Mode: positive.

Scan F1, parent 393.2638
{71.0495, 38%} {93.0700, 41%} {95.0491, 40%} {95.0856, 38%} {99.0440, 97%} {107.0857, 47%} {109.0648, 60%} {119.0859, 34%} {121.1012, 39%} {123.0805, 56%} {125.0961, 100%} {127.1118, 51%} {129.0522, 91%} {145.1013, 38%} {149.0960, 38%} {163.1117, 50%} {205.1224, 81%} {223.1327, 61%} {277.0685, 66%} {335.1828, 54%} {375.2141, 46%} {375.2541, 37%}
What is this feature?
Neutral losses: H2O to 375.2541. By mass alone: 163.1117 C11H15O+, 149.0960 C10H13O+, 145.1013 C11H13+, 127.1118 C8H15O+, 125.0961 C8H13O+, 123.0805 C8H11O+, 119.0859 C9H11+, 109.0648 C7H9O+, 107.0857 C8H11+, 99.0440 C5H7O2+, 95.0856 C7H11+, 95.0491 C6H7O+, 93.0700 C7H9+, 71.0495 C4H7O+. Eluted at 3.7 min.

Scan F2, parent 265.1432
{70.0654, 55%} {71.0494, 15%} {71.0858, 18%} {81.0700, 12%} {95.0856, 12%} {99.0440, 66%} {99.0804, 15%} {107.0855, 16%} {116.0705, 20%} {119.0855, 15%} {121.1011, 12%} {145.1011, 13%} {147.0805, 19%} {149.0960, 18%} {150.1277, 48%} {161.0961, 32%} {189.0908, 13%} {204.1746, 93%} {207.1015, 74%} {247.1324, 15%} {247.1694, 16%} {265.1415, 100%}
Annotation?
Neutral losses: H2O to 247.1324, C6H10O4 to 119.0855. By mass alone: 149.0960 C10H13O+, 145.1011 C11H13+, 119.0855 C9H11+, 116.0705 C5H10NO2+, 107.0855 C8H11+, 99.0804 C6H11O+, 99.0440 C5H7O2+, 95.0856 C7H11+, 81.0700 C6H9+, 71.0858 C5H11+, 71.0494 C4H7O+, 70.0654 C4H8N+. Eluted at 4.0 min.

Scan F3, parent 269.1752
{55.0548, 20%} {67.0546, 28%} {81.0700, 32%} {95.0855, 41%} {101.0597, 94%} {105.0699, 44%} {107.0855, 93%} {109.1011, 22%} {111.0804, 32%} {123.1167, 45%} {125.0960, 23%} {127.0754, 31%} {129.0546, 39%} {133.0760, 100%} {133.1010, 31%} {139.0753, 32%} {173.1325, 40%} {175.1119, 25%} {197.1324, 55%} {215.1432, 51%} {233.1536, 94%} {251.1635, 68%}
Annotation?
Ion formula C15H25O4+; adduct and structure open. Eluted at 4.0 min.
Annotated peaks: 251.1635: C15H23O3+ (loss of H2O); 233.1536: C15H21O2+ (loss of 2 H2O); 215.1432: C15H19O+ (loss of 3 H2O); 197.1324: C15H17+ (loss of H8O4); 175.1119: C12H15O+ (loss of C3H10O3); 173.1325: C13H17+ (loss of C2H8O4); 139.0753: C8H11O2+; 133.1010: C10H13+; 129.0546: C6H9O3+; 127.0754: C7H11O2+; 125.0960: C8H13O+; 123.1167: C9H15+; 111.0804: C7H11O+; 109.1011: C8H13+; 107.0855: C8H11+; 105.0699: C8H9+; 101.0597: C5H9O2+; 95.0855: C7H11+; 81.0700: C6H9+; 67.0546: C5H7+; 55.0548: C4H7+

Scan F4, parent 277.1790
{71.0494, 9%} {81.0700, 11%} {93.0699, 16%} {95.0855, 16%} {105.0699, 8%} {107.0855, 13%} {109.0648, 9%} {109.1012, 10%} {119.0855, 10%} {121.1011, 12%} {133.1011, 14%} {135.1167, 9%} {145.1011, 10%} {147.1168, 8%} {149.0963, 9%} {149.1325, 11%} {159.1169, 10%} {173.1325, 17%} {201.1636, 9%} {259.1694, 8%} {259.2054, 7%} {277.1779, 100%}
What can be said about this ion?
Neutral losses: H2O to 259.1694. Candidate ion formulas, none certain: C17H25O3+ 0.86. Under C17H25O3+: assigned ions: 259.1694 C17H23O2+, 201.1636 C15H21+, 173.1325 C13H17+, 159.1169 C12H15+, 149.1325 C11H17+, 149.0963 C10H13O+, 147.1168 C11H15+, 145.1011 C11H13+, 135.1167 C10H15+, 133.1011 C10H13+, 119.0855 C9H11+, 109.1012 C8H13+, 109.0648 C7H9O+, 107.0855 C8H11+, 105.0699 C8H9+, 95.0855 C7H11+, 93.0699 C7H9+, 81.0700 C6H9+, 71.0494 C4H7O+. Eluted at 4.1 min.

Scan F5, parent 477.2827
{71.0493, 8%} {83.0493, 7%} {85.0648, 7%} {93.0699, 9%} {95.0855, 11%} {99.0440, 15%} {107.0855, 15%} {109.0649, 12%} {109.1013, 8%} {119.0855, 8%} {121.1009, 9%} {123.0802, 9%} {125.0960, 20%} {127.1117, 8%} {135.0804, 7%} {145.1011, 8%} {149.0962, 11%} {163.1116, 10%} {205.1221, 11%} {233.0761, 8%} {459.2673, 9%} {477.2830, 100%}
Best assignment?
By mass alone: 163.1116 C11H15O+, 149.0962 C10H13O+, 145.1011 C11H13+, 135.0804 C9H11O+, 127.1117 C8H15O+, 125.0960 C8H13O+, 123.0802 C8H11O+, 119.0855 C9H11+, 109.1013 C8H13+, 109.0649 C7H9O+, 107.0855 C8H11+, 99.0440 C5H7O2+, 95.0855 C7H11+, 93.0699 C7H9+, 85.0648 C5H9O+, 83.0493 C5H7O+, 71.0493 C4H7O+. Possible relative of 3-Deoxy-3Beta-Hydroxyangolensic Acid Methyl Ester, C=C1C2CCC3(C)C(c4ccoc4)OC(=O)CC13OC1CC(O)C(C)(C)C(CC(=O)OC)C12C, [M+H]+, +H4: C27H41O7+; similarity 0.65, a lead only. Eluted at 4.6 min.

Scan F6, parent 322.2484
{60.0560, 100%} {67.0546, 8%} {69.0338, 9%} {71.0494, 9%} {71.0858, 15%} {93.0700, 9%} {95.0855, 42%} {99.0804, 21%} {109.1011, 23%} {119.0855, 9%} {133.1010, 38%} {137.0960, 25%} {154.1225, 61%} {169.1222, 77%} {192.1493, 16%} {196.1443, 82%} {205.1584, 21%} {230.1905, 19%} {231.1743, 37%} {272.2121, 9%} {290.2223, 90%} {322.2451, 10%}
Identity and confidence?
Neutral losses: CH4O to 290.2223. Candidate ion formulas, none certain: C18H32N3O2+ 0.60. Under C18H32N3O2+: main product ions: 290.2223 C17H28N3O+, 272.2121 C17H26N3+, 231.1743 C16H23O+, 230.1905 C16H24N+, 205.1584 C14H21O+, 196.1443 C10H18N3O+, 192.1493 C11H18N3+, 169.1222 C10H17O2+, 154.1225 C9H16NO+, 137.0960 C9H13O+, 133.1010 C10H13+, 119.0855 C9H11+, 109.1011 C8H13+, 99.0804 C6H11O+, 95.0855 C7H11+, 93.0700 C7H9+, 71.0858 C5H11+, 71.0494 C4H7O+, 69.0338 C4H5O+, 67.0546 C5H7+. Eluted at 4.8 min.

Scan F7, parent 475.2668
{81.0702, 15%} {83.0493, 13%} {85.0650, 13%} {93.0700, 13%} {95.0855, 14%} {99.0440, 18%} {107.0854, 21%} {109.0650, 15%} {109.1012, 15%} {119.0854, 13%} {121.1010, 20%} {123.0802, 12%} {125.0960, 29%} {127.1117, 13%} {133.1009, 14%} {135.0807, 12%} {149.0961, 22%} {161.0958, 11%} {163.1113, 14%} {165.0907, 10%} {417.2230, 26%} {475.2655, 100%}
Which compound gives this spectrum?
By mass alone: 163.1113 C11H15O+, 149.0961 C10H13O+, 135.0807 C9H11O+, 133.1009 C10H13+, 127.1117 C8H15O+, 125.0960 C8H13O+, 123.0802 C8H11O+, 119.0854 C9H11+, 109.1012 C8H13+, 109.0650 C7H9O+, 107.0854 C8H11+, 99.0440 C5H7O2+, 95.0855 C7H11+, 93.0700 C7H9+, 85.0650 C5H9O+, 83.0493 C5H7O+, 81.0702 C6H9+. Eluted at 4.8 min.

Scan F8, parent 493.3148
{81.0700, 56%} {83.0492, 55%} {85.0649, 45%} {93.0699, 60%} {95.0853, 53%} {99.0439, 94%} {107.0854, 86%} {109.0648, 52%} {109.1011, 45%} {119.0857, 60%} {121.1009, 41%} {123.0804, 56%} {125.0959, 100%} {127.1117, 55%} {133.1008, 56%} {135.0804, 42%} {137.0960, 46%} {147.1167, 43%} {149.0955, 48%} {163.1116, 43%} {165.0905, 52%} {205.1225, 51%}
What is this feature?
By mass alone: 163.1116 C11H15O+, 147.1167 C11H15+, 137.0960 C9H13O+, 135.0804 C9H11O+, 133.1008 C10H13+, 127.1117 C8H15O+, 125.0959 C8H13O+, 123.0804 C8H11O+, 119.0857 C9H11+, 109.1011 C8H13+, 109.0648 C7H9O+, 107.0854 C8H11+, 99.0439 C5H7O2+, 95.0853 C7H11+, 93.0699 C7H9+, 85.0649 C5H9O+, 83.0492 C5H7O+, 81.0700 C6H9+. Candidate ion formulas, none certain: C28H45O7+ 0.36. Eluted at 4.9 min.

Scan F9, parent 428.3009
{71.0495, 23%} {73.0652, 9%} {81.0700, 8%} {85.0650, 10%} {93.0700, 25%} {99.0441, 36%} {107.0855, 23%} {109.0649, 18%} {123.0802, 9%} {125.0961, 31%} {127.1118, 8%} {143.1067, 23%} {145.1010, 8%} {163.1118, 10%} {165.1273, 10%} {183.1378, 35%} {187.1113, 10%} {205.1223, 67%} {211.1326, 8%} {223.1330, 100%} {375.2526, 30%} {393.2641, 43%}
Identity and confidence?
Likely formula C23H38O6 ([M+NH4]+, ion C23H42NO6+). Eluted at 5.1 min.
Annotated peaks: 393.2641: C23H37O5+ (loss of H2O + NH3); 375.2526: C23H35O4+ (loss of 2 H2O + NH3); 223.1330: C13H19O3+; 211.1326: C12H19O3+; 205.1223: C13H17O2+; 187.1113: C13H15O+; 183.1378: C11H19O2+; 165.1273: C11H17O+; 163.1118: C11H15O+; 145.1010: C11H13+; 143.1067: C8H15O2+; 127.1118: C8H15O+; 125.0961: C8H13O+; 123.0802: C8H11O+; 109.0649: C7H9O+; 107.0855: C8H11+; 99.0441: C5H7O2+; 93.0700: C7H9+; 85.0650: C5H9O+; 81.0700: C6H9+; 73.0652: C4H9O+; 71.0495: C4H7O+

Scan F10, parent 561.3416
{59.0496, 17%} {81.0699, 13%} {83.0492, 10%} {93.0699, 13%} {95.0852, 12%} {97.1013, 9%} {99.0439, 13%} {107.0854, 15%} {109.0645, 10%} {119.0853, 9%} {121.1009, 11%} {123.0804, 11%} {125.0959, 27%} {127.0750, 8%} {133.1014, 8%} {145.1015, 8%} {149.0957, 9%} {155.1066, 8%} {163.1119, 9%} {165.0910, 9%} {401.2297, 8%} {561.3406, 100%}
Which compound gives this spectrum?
Ion formula probably C30H50NaO8+. Another ion of the same compound would help confirm this. Eluted at 5.2 min.
Annotated peaks: 561.3406: C30H50NaO8+ precursor; 401.2297: C22H34NaO5+; 165.0910: C10H13O2+; 163.1119: C11H15O+; 155.1066: C9H15O2+; 149.0957: C10H13O+; 145.1015: C11H13+; 133.1014: C10H13+; 127.0750: C7H11O2+; 125.0959: C8H13O+; 123.0804: C8H11O+; 119.0853: C9H11+; 109.0645: C7H9O+; 107.0854: C8H11+; 99.0439: C5H7O2+; 97.1013: C7H13+; 95.0852: C7H11+; 93.0699: C7H9+; 83.0492: C5H7O+; 81.0699: C6H9+; 59.0496: C3H7O+

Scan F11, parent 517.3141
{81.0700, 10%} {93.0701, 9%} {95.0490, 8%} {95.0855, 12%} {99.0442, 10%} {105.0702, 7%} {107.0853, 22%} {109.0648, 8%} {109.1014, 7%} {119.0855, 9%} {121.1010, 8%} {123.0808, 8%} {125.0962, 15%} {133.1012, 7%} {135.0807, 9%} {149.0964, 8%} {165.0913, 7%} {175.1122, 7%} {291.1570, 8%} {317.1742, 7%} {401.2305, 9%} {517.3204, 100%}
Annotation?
By mass alone: 165.0913 C10H13O2+, 149.0964 C10H13O+, 135.0807 C9H11O+, 133.1012 C10H13+, 125.0962 C8H13O+, 123.0808 C8H11O+, 119.0855 C9H11+, 109.1014 C8H13+, 109.0648 C7H9O+, 107.0853 C8H11+, 105.0702 C8H9+, 99.0442 C5H7O2+, 95.0855 C7H11+, 95.0490 C6H7O+, 93.0701 C7H9+, 81.0700 C6H9+. Candidate ion formulas, none certain: C28H46NaO7+ 0.35. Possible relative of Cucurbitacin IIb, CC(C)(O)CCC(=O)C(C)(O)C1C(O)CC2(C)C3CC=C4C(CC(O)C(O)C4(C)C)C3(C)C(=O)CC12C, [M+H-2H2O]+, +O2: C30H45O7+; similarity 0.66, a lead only. Eluted at 5.2 min.

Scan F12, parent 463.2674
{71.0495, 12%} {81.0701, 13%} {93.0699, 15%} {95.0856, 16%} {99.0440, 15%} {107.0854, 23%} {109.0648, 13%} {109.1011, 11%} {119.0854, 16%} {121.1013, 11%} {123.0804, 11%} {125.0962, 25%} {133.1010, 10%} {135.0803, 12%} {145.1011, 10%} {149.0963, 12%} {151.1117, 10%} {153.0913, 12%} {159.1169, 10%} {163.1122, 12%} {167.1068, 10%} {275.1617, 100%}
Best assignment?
By mass alone: 167.1068 C10H15O2+, 159.1169 C12H15+, 153.0913 C9H13O2+, 151.1117 C10H15O+, 149.0963 C10H13O+, 145.1011 C11H13+, 135.0803 C9H11O+, 133.1010 C10H13+, 125.0962 C8H13O+, 123.0804 C8H11O+, 119.0854 C9H11+, 109.1011 C8H13+, 109.0648 C7H9O+, 107.0854 C8H11+, 99.0440 C5H7O2+, 95.0856 C7H11+, 93.0699 C7H9+, 81.0701 C6H9+, 71.0495 C4H7O+. Candidate ion formulas, none certain: C24H40NaO7+ 0.09. Eluted at 5.4 min.

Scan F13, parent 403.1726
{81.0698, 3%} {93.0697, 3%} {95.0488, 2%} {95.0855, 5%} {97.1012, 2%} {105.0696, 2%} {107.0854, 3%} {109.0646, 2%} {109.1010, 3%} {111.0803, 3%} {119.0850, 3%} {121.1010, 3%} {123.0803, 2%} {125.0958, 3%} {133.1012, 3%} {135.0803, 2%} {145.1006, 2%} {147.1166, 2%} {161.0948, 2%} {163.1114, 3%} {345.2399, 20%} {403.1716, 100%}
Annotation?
Likely formula C20H28O7 ([M+Na]+, ion C20H28NaO7+). Eluted at 5.4 min.
Annotated peaks: 403.1716: C20H28NaO7+ precursor; 163.1114: C11H15O+; 147.1166: C11H15+; 145.1006: C11H13+; 135.0803: C9H11O+; 133.1012: C10H13+; 125.0958: C8H13O+; 123.0803: C8H11O+; 119.0850: C9H11+; 111.0803: C7H11O+; 109.1010: C8H13+; 109.0646: C7H9O+; 107.0854: C8H11+; 105.0696: C8H9+; 97.1012: C7H13+; 95.0855: C7H11+; 95.0488: C6H7O+; 93.0697: C7H9+; 81.0698: C6H9+

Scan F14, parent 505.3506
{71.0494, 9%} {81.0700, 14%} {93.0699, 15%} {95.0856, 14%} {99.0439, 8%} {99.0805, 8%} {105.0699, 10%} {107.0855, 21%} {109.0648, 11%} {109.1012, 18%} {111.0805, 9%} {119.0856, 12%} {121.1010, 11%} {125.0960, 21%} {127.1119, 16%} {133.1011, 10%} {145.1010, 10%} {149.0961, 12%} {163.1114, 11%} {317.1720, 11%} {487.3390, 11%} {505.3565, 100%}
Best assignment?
Neutral losses: H2O to 487.3390. Candidate ion formulas, none certain: C30H49O6+ 0.82. Under C30H49O6+: main product ions: 163.1114 C11H15O+, 149.0961 C10H13O+, 145.1010 C11H13+, 133.1011 C10H13+, 127.1119 C8H15O+, 125.0960 C8H13O+, 119.0856 C9H11+, 111.0805 C7H11O+, 109.1012 C8H13+, 109.0648 C7H9O+, 107.0855 C8H11+, 105.0699 C8H9+, 99.0805 C6H11O+, 99.0439 C5H7O2+, 95.0856 C7H11+, 93.0699 C7H9+, 81.0700 C6H9+, 71.0494 C4H7O+. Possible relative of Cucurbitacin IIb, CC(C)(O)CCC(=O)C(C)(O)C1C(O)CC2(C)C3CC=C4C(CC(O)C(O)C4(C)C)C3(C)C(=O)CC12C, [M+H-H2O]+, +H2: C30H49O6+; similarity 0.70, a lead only. Eluted at 5.6 min.

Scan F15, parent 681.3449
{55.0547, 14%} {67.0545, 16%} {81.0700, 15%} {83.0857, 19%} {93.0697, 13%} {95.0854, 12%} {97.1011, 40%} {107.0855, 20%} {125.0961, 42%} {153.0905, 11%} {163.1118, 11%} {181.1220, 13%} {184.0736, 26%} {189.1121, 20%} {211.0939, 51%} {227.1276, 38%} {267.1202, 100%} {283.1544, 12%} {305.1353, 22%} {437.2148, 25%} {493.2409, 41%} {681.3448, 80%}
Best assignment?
By mass alone: 163.1118 C11H15O+, 125.0961 C8H13O+, 107.0855 C8H11+, 97.1011 C7H13+, 95.0854 C7H11+, 93.0697 C7H9+, 83.0857 C6H11+, 81.0700 C6H9+, 67.0545 C5H7+, 55.0547 C4H7+. Candidate ion formulas, none certain: C33H54NaO13+ 0.24. Eluted at 5.7 min.

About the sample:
Source given for the study: environmental samples
Mass spectrometer: Q Exactive
Method: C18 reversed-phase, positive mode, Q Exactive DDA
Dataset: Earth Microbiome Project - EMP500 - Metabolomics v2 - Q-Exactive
